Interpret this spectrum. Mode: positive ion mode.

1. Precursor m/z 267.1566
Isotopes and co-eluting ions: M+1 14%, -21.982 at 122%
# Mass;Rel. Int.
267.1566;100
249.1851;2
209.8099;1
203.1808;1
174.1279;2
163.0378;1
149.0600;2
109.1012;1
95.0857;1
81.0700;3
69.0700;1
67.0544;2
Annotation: Composition C13H24NaO4+; not identified further. Another ion of the same compound would help confirm this. Elutes at 481 s. Energy setting: 40.

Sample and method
Organism or sample type: Mus musculus
MS platform: Thermo Q Exactive HF hybrid Orbitrap
Treatment: cold exposure 4 C
Material: brown adipose tissue
Method: positive mode, BEH C18
Time: 2 days
Genotype: wild type
Project: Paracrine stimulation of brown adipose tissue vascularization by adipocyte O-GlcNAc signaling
